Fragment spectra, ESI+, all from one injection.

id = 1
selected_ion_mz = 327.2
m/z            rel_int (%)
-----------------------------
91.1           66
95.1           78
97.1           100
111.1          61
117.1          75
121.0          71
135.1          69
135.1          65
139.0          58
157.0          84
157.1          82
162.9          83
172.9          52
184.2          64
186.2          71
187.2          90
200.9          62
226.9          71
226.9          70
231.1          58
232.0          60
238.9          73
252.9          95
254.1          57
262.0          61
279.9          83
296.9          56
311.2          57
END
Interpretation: Best ion formula, uncertain: C19H28NaO3+. Another ion of the same compound would help confirm this. Retention time: 7.0 min.

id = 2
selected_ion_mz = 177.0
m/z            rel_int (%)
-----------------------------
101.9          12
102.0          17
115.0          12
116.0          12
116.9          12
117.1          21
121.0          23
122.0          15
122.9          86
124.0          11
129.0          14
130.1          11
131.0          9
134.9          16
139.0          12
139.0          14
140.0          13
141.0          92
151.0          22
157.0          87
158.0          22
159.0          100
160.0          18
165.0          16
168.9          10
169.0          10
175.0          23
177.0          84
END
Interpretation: Reads as inorganic or metal-containing ion. This scan alone may not settle the call. Retention time: 4.1 min.

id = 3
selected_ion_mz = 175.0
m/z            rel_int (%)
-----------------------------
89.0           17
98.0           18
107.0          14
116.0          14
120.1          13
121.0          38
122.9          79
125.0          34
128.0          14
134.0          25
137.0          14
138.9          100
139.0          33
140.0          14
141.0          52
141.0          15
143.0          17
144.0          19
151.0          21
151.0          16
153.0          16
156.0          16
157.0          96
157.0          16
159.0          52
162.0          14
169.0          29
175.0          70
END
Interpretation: Reads as inorganic or metal-containing ion. This scan alone may not settle the call. Retention time: 3.8 min.

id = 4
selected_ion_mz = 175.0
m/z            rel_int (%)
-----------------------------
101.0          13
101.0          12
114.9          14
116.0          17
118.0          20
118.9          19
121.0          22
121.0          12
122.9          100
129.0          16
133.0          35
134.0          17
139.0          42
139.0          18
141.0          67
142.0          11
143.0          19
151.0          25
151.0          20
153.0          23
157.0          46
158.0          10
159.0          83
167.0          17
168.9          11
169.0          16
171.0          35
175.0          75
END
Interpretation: Reads as inorganic or metal-containing ion. This scan alone may not settle the call. Retention time: 5.0 min.

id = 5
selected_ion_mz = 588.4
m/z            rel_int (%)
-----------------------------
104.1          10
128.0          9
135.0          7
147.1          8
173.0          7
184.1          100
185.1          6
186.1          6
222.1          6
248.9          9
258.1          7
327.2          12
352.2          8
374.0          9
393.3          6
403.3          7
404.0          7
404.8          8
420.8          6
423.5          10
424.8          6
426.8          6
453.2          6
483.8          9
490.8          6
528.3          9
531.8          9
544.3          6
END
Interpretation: Tentatively the lipid PC 22:3 (C30H54NO8P, [M+H]+). Retention time: 5.1 min.

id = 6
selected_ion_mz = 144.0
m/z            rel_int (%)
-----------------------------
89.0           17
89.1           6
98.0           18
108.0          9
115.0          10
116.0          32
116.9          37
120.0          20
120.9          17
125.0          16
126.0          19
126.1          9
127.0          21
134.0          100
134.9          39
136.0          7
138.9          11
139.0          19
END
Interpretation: Reads as inorganic or metal-containing ion. Retention time: 2.4 min.

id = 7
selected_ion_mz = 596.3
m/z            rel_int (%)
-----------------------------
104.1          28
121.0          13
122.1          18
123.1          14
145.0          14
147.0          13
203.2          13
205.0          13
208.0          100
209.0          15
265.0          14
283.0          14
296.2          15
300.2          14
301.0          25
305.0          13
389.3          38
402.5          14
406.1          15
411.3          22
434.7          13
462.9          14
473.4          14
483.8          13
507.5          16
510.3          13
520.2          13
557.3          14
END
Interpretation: Best ion formula, uncertain: C28H48NNaO9P+. This scan alone may not settle the call. Retention time: 6.5 min.

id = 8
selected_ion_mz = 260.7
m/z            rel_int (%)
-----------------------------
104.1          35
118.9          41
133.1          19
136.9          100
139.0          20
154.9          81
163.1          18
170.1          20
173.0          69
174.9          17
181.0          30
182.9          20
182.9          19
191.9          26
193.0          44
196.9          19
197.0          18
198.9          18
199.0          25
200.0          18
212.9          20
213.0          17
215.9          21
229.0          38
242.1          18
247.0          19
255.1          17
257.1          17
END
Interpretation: Reads as inorganic or metal-containing ion. This scan alone may not settle the call. Retention time: 6.4 min.

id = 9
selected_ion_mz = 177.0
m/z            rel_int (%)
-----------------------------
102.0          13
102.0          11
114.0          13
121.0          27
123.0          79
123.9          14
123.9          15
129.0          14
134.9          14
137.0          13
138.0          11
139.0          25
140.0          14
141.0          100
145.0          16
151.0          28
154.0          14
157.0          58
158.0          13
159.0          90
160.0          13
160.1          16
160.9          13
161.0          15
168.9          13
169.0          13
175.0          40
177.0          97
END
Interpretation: Reads as inorganic or metal-containing ion. Retention time: 3.0 min.

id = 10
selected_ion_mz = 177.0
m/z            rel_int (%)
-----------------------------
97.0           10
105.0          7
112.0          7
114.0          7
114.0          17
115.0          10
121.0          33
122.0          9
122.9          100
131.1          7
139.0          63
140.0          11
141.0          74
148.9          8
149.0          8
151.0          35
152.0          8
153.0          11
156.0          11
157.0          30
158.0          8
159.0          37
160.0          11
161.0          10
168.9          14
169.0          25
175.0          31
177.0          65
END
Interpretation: Reads as inorganic or metal-containing ion. This scan alone may not settle the call. Retention time: 1.2 min.

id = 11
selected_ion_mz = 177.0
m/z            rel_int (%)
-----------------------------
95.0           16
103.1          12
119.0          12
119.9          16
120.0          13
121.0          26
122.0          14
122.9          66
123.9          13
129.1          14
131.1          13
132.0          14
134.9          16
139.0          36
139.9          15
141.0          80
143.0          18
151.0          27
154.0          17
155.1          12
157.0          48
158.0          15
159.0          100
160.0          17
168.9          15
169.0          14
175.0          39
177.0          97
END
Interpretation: Reads as inorganic or metal-containing ion. Retention time: 4.9 min.

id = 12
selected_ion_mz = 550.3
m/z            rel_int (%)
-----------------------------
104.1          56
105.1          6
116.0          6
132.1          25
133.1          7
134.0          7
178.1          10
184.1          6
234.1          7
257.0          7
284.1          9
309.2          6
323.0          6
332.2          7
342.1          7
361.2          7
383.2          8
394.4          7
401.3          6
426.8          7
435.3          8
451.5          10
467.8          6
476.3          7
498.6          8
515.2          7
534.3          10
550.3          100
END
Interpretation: Best ion formula, uncertain: C30H48NO8+. Retention time: 5.2 min.

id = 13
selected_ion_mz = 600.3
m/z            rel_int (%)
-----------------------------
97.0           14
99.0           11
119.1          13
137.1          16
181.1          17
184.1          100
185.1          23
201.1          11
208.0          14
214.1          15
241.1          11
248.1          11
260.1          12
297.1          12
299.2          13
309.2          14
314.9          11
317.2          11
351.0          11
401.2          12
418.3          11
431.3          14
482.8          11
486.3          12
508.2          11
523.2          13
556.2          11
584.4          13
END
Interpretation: Best ion formula, uncertain: C30H51NO9P+. Retention time: 5.1 min.

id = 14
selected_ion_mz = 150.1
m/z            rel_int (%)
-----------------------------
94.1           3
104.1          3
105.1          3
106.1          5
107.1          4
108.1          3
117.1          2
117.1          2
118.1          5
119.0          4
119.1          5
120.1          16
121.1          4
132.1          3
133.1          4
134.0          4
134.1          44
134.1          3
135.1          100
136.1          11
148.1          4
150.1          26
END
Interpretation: Best ion formula, uncertain: C10H16N+. This scan alone may not settle the call. Retention time: 5.6 min.

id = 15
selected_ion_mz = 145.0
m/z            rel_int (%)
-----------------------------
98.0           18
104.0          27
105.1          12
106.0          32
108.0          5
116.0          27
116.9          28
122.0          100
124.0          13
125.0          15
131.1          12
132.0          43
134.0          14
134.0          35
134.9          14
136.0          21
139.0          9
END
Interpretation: Best ion formula, uncertain: C5H2N2NaS+. The call may need more than this one scan. Retention time: 6.2 min.

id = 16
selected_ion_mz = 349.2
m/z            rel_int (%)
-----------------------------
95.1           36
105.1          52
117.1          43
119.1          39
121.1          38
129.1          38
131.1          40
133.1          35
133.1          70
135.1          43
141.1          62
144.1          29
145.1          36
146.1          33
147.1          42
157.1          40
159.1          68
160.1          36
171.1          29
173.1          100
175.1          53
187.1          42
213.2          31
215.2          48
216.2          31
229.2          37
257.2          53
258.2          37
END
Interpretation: Ion formula C21H33O4+; adduct and structure open. Retention time: 5.8 min.

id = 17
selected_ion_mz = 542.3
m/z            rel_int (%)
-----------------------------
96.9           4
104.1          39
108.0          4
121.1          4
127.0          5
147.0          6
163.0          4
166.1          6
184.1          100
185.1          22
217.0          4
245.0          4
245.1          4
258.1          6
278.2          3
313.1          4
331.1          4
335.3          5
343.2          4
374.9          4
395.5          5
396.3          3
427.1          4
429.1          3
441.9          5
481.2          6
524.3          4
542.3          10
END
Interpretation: Tentatively the lipid LPC 20:5 (C28H48NO7P, [M+H]+). Retention time: 5.8 min.

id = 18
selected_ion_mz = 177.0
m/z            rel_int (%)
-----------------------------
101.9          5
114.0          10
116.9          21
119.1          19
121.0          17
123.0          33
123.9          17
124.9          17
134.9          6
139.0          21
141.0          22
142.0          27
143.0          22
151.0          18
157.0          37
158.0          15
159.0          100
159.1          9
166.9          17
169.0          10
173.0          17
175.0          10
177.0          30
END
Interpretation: Reads as inorganic or metal-containing ion. Retention time: 6.3 min.

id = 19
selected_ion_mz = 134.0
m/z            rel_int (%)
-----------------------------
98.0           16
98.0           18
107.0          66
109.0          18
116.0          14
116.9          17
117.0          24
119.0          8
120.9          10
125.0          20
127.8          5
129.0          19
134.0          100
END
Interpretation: Reads as inorganic or metal-containing ion. This scan alone may not settle the call. Retention time: 1.6 min.

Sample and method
Species: Acropora yongei
Instrument: maXis
This injection: extract: 70% methanol; method: C18 UPLC, positive ESI, maXis Q-TOF; material: coral tissue extract
Dataset: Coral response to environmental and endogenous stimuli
